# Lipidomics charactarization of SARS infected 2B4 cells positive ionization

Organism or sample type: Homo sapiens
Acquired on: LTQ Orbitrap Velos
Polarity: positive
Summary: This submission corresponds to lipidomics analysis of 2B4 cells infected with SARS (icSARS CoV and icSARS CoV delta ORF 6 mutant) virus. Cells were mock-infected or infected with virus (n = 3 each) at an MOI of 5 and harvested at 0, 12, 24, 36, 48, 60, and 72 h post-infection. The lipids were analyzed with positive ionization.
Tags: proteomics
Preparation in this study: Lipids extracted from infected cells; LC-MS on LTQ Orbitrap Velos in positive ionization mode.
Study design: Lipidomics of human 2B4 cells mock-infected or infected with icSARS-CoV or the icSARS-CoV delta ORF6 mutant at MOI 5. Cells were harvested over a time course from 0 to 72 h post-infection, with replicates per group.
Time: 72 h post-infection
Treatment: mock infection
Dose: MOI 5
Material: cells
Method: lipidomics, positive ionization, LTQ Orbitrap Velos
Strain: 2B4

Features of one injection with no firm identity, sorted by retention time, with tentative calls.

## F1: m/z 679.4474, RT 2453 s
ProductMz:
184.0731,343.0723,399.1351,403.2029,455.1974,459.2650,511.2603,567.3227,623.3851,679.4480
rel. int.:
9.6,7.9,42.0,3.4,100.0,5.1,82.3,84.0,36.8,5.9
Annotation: C42H64O5P+; most likely C42H63O5P as [M+H]+. No structure assigned. Class: Organic phosphoric acids and derivatives.
Peaks:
- 343.0723: C18H16O5P+
- 399.1351: C22H24O5P+
- 455.1974: C26H32O5P+
- 459.2650: C27H40O4P+
- 511.2603: C30H40O5P+ (loss of C12H24)
- 567.3227: C34H48O5P+ (loss of C8H16)
- 623.3851: C38H56O5P+ (loss of C4H8)
- 679.4480: C42H64O5P+ (precursor)

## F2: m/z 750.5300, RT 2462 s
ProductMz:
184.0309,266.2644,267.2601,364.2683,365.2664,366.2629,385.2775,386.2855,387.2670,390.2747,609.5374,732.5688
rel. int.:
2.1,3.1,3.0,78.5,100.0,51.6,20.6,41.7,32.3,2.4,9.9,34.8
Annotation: Candidate ion formulas, none certain: C46H72NO7+ (score 0.37, explains 79%); C39H77NO10P+ (score 0.11, explains 81%). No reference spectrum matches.

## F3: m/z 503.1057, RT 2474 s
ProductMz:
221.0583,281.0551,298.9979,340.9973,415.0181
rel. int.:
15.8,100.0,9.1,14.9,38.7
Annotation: Likely siloxane background ion. A better scan would help confirm this.

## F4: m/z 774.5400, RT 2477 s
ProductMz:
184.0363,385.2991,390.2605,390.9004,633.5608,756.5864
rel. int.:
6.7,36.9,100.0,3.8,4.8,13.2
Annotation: Ion formula C45H77NO7P+; adduct and structure open. A better scan would help confirm this.

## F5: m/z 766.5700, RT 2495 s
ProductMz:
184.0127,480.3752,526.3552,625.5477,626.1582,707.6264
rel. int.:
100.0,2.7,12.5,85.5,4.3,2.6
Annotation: Tentative composition C44H81NO7P+. A better scan would help confirm this.

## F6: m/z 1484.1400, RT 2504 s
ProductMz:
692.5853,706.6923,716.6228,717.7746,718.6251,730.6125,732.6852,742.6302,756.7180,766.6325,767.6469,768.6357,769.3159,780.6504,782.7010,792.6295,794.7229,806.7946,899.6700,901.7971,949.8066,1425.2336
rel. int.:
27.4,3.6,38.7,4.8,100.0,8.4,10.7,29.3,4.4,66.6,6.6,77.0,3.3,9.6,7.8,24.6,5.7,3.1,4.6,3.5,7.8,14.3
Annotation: Tentative composition C84H161N2O14P2+. This ion alone may not settle the call. Some main peaks are unassigned, so the spectrum may be mixed.

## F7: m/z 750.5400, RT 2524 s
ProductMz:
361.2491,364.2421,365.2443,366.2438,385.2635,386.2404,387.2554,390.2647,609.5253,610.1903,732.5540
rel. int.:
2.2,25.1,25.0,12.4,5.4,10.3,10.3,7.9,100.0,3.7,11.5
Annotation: C43H77NO7P+; most likely C43H76NO7P as [M+H]+. No structure assigned. Class: Glycerophospholipids.
Peaks:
- 365.2443: C18H38O5P+
- 366.2438: C24H32NO2+
- 387.2554: C27H33NO+•
- 390.2647: C23H36NO4+
- 609.5253: C41H69O3+ (loss of C2H8NO4P)

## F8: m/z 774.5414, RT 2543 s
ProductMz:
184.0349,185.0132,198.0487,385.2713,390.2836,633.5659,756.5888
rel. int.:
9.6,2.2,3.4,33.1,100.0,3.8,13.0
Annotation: Tentative composition C45H77NO7P+. A better scan would help confirm this.
